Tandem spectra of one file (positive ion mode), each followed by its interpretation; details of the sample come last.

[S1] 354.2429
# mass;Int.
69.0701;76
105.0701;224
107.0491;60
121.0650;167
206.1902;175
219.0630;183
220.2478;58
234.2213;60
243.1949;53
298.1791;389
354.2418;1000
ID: C23H32NO2+; most likely C23H31NO2 as [M+H]+. No structure assigned. This scan alone may not settle the call. Estimated probability 0.80. Observed at 4.5 min.
Peak formulas, by exact mass: m/z 354.2418 C23H32NO2+ (precursor); m/z 234.2213 C16H28N+ (C7H4O2 lost); m/z 206.1902 C14H24N+ (C9H8O2 lost); m/z 121.0650 C8H9O+; m/z 107.0491 C7H7O+; m/z 105.0701 C8H9+; m/z 69.0701 C5H9+

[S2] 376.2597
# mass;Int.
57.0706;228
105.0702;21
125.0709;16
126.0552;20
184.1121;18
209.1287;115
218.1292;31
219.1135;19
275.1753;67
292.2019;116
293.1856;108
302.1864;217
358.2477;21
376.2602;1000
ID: Likely CC(C)(C)C(=O)Nc1cc(NC(=O)C(C)(C)C)cc(NC(=O)C(C)(C)C)c1 (C21H33N3O3, [M+H]+). Estimated probability 0.74. Observed at 4.5 min.
Peak formulas, by exact mass: m/z 376.2602 C21H34N3O3+ (precursor); m/z 302.1864 C17H24N3O2+ (C4H10O lost); m/z 292.2019 C16H26N3O2+ from *Nc1cc(NC(=O)C(C)(C)C)cc(NC(=O)C(C)(C)C)c1; m/z 275.1753 C16H23N2O2+ from *c1cc(NC(=O)C(C)(C)C)cc(NC(=O)C(C)(C)C)c1; m/z 219.1135 C12H15N2O2+ (C9H19NO lost); m/z 218.1292 C12H16N3O+ (C9H18O2 lost); m/z 209.1287 C11H17N2O2+ (C10H17NO lost); m/z 184.1121 C13H14N+ (C8H20N2O3 lost); m/z 126.0552 C6H8NO2+; m/z 125.0709 C6H9N2O+; m/z 105.0702 C8H9+; m/z 57.0706 C4H9+ from *C(C)(C)C
Structure candidates for C21H33N3O3 [M+H]+, most likely first: 74% CC(C)(C)C(=O)Nc1cc(NC(=O)C(C)(C)C)cc(NC(=O)C(C)(C)C)c1; 26% none of these

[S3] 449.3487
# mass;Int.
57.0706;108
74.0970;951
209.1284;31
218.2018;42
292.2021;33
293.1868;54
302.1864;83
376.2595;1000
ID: Ranked ion formulas (unconfirmed): C25H45N4O3+ 0.63. The first would be C25H44N4O3 as [M+H]+. If C25H45N4O3+: assigned ions: 376.2595 C21H34N3O3+, 293.1868 C16H25N2O3+, 74.0970 C4H12N+, 57.0706 C4H9+. Observed at 4.5 min.

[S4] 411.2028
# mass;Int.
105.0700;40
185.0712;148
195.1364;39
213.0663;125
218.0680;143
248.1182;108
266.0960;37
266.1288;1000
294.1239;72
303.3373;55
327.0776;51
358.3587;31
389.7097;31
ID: Likely CC(C)C(NC(=O)C(NC(=O)c1cc2c(cn1)[nH]c1ccccc12)C(C)C)C(=O)O or a close isomer (C22H26N4O4, [M+H]+). Class: Carboxylic acids and derivatives. Estimated probability 0.75. Observed at 4.5 min.
Peak formulas, by exact mass: m/z 294.1239 C17H16N3O2+ (C5H11NO2 lost); m/z 266.1288 C16H16N3O+ (C6H11NO3 lost); m/z 248.1182 C16H14N3+ (C6H13NO4 lost); m/z 213.0663 C12H9N2O2+ (C10H18N2O2 lost); m/z 185.0712 C11H9N2O+; m/z 105.0700 C8H9+
Structure candidates for C22H26N4O4 [M+H]+, most likely first: 75% CC(C)C(NC(=O)C(NC(=O)c1cc2c(cn1)[nH]c1ccccc12)C(C)C)C(=O)O; 25% none of these

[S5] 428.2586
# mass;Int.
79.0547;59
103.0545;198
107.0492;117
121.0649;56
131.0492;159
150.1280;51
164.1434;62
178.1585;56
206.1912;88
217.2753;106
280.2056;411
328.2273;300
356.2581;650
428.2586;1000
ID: Small ions: 164.1434 C11H18N+, 150.1280 C10H16N+, 131.0492 C9H7O+, 121.0649 C8H9O+, 107.0492 C7H7O+, 103.0545 C8H7+, 79.0547 C6H7+. Observed at 4.5 min.

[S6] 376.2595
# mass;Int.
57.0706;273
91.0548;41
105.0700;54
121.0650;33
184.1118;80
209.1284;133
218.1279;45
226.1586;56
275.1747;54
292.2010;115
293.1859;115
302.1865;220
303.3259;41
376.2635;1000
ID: Small ions: 121.0650 C8H9O+, 105.0700 C8H9+, 91.0548 C7H7+. Observed at 4.6 min.

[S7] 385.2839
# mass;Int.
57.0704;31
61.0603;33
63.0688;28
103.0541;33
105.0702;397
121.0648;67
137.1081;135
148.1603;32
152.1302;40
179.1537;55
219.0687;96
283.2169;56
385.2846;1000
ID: Best ion formula, uncertain: C24H37N2O2+. This scan alone may not settle the call. Estimated probability 0.81. Observed at 4.6 min.
Peak formulas, by exact mass: m/z 385.2846 C24H37N2O2+ (precursor); m/z 283.2169 C19H27N2+ (C5H10O2 lost); m/z 137.1081 C8H13N2+; m/z 121.0648 C8H9O+; m/z 105.0702 C8H9+; m/z 103.0541 C8H7+; m/z 57.0704 C4H9+

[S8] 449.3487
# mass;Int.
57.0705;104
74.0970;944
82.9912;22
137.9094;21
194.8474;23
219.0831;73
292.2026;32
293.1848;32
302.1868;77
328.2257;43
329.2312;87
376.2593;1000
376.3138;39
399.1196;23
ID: Small ions: 74.0970 C4H12N+. Ranked ion formulas (unconfirmed): C25H45N4O3+ 0.33. Observed at 4.6 min.

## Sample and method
Organism or sample type: Staphylococcus
MS platform: Q Exactive HF
Preparation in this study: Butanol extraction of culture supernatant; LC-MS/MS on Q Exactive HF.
Run details: medium: BHI
Title: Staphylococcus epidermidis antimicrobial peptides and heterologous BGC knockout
